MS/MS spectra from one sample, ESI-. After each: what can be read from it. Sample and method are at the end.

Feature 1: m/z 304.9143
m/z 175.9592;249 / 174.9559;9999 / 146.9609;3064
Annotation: Likely inorganic or metal-containing ion. This scan alone may not settle the call. Confidence 0.78. Energy setting: 25.

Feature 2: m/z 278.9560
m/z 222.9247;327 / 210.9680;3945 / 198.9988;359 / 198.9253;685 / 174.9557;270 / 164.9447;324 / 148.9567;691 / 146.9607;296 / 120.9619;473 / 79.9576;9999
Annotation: Likely inorganic or metal-containing ion. Confidence 0.80. Energy setting: 30.

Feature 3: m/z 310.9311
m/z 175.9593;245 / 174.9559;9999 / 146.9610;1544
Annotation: Likely inorganic or metal-containing ion. Confidence 0.80. Energy setting: 25.

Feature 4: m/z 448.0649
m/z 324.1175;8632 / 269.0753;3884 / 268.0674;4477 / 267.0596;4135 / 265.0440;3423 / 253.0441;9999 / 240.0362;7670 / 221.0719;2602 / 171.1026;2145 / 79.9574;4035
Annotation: Small ions: 171.1026 C9H15O3-. Ranked ion formulas (unconfirmed): C19H18N3O6S2-, score 0.40. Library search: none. Energy setting: 50.

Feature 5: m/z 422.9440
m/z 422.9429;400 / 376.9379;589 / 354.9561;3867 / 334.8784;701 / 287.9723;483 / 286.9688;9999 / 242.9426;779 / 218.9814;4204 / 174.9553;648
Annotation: Likely inorganic or metal-containing ion. Confidence 0.80. Energy setting: 10.

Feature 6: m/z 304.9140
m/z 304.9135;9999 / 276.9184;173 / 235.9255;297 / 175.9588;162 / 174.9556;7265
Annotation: Likely inorganic or metal-containing ion. Confidence 0.80. Energy setting: 10.

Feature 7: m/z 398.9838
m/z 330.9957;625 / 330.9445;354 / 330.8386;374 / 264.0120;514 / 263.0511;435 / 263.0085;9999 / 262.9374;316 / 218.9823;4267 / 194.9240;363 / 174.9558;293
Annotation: Ranked ion formulas (unconfirmed): C9H12N4O8PS2-, score 0.50. The first would be C9H13N4O8PS2 as [M-H]-. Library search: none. Energy setting: 20.

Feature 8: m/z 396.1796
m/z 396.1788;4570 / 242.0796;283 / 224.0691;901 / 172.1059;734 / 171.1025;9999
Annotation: Ranked ion formulas (unconfirmed): C16H31NO8P-, score 0.69. The first would be C16H32NO8P as [M-H]-. Under C16H31NO8P-: fragments: 224.0691 C7H15NO5P-, 171.1025 C9H15O3-. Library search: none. Energy setting: 20.

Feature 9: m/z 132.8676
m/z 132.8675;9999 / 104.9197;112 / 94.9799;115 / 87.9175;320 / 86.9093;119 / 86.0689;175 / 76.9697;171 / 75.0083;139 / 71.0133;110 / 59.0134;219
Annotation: No formula scored well. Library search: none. Energy setting: 30.

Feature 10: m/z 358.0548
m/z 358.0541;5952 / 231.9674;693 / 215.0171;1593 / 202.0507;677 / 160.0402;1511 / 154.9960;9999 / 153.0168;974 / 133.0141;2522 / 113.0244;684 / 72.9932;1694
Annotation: Likely inorganic or metal-containing ion. This scan alone may not settle the call. Confidence 0.78. Energy setting: 25.

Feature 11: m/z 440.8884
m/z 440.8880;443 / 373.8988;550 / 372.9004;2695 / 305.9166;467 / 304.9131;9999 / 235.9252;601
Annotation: Likely inorganic or metal-containing ion. Confidence 0.80. Energy setting: 10.

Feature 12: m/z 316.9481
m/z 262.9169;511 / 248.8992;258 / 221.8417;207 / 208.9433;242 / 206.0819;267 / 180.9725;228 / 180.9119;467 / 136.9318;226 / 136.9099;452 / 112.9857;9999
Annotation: Likely inorganic or metal-containing ion. Confidence 0.80. Energy setting: 25.

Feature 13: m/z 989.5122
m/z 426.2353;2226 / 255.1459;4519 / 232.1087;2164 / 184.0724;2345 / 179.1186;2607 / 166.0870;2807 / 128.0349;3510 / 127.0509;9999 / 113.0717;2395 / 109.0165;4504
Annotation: Small ions: 128.0349 C5H6NO3-, 127.0509 C5H7N2O2-, 113.0717 C5H9N2O-. No formula scored well. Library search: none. Energy setting: 50.

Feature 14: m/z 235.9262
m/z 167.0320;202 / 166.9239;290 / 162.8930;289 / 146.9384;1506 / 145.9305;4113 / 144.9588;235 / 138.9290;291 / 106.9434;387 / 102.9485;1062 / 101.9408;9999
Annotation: Likely inorganic or metal-containing ion. Confidence 0.80. Energy setting: 25.

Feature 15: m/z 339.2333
m/z 164.1161;728 / 163.1128;9999 "C11H15O- (piece *c1cc(C)cc(C(C)(C)C)c1O)"
Annotation: Likely 2,2`-Methylenebis(6-tert-butyl-p-cresol), Cc1cc(Cc2cc(C)cc(C(C)(C)C)c2O)c(O)c(C(C)(C)C)c1 (C23H32O2, [M-H]-). Confidence 0.80. Energy setting: 50.
Candidates for C23H32O2 [M-H]-, with the chance of each: 2,2`-Methylenebis(6-tert-butyl-p-cresol), Cc1cc(Cc2cc(C)cc(C(C)(C)C)c2O)c(O)c(C(C)(C)C)c1 80%; none of these 20%

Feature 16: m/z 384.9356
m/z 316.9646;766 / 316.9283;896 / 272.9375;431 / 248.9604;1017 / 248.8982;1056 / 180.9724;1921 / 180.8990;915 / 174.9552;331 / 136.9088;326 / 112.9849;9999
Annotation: Likely inorganic or metal-containing ion. Confidence 0.80. Energy setting: 20.

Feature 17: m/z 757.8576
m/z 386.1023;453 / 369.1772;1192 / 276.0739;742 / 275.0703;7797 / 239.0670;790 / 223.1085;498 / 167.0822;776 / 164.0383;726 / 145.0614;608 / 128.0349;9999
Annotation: Small ions: 167.0822 C8H11N2O2-, 145.0614 C5H9N2O3-, 128.0349 C5H6NO3-. No formula scored well. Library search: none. Energy setting: 30.

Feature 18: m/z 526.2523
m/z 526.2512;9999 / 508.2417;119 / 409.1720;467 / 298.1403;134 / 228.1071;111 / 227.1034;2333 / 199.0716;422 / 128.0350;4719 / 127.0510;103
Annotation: Small ions: 128.0350 C5H6NO3-. No formula scored well. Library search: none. Energy setting: 20.

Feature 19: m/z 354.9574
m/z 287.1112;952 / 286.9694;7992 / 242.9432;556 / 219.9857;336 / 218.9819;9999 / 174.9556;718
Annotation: Likely inorganic or metal-containing ion. Confidence 0.80. Energy setting: 10.

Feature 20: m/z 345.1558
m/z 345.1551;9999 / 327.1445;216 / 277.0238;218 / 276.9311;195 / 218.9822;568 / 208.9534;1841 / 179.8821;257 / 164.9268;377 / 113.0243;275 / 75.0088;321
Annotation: Neutral losses: H2O to 327.1445. Small ions: 113.0243 C5H5O3-, 75.0088 C2H3O3-. No formula scored well. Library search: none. Energy setting: 20.

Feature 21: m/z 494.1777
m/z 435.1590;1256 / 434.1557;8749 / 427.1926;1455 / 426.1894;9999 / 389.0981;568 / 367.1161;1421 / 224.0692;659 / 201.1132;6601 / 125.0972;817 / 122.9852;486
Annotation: Neutral losses: C2H4O2 to 434.1557. Small ions: 125.0972 C8H13O-. No formula scored well. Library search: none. Energy setting: 25.

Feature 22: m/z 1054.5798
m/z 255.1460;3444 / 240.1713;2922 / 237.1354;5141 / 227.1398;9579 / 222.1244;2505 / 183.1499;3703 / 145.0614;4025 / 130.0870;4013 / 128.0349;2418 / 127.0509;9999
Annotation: Small ions: 145.0614 C5H9N2O3-, 130.0870 C6H12NO2-, 128.0349 C5H6NO3-, 127.0509 C5H7N2O2-. No formula scored well. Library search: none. Energy setting: 50.

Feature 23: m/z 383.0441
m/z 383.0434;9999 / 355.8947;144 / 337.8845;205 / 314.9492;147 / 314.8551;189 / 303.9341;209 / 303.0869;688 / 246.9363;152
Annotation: Likely inorganic or metal-containing ion. Confidence 0.65. Energy setting: 10.

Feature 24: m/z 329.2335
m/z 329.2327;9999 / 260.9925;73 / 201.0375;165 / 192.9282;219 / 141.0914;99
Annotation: Best ion formula, uncertain: C18H33O5-. Energy setting: 10.

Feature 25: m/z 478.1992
m/z 239.1187;6762 "C15H15N2O-" / 223.0874;3911 "C14H11N2O-" / 211.0874;3652 "C13H11N2O-" / 194.0819;4316 "C10H12NO3-" / 180.0662;4816 "C9H10NO3-" / 166.0869;6054 "C9H12NO2-" / 150.0920;4855 "C9H12NO-" / 148.0763;7358 "C9H10NO-" / 122.0607;9999 "C7H8NO-" / 59.0134;4553 "C2H3O2-"
Annotation: Best ion formula, uncertain: C26H28N3O6-. Confidence 0.57. Energy setting: 50.

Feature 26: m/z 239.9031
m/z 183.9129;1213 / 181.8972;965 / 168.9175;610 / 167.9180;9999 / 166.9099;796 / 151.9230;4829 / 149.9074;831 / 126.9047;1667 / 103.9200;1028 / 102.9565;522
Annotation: Likely inorganic or metal-containing ion. Confidence 0.80. Energy setting: 30.

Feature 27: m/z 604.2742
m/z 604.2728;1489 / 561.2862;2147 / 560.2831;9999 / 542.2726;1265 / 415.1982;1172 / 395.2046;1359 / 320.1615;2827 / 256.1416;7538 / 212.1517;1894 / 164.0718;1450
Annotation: Neutral losses: CO2 to 560.2831. No formula scored well. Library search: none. Energy setting: 30.

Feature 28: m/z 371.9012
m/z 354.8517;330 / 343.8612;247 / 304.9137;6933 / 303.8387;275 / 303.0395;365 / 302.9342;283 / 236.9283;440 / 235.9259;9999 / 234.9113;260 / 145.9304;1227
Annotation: Likely inorganic or metal-containing ion. Confidence 0.80. Energy setting: 10.

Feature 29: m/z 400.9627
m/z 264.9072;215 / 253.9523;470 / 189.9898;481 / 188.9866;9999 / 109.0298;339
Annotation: Likely inorganic or metal-containing ion. Confidence 0.80. Energy setting: 25.

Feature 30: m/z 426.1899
m/z 426.1891;9999 "C17H33NO9P- precursor" / 367.1156;361 "C14H24O9P-" / 201.1128;494 "C10H17O4-"
Annotation: Tentatively the lipid LPC 9:1;O2 (C17H34NO9P, [M-H]-). This scan alone may not settle the call. Confidence 0.56. Energy setting: 10.

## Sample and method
Species named by the depositors: Homo sapiens
Data set: Recurrent unidentified spectra of human plasma (consensus spectra)
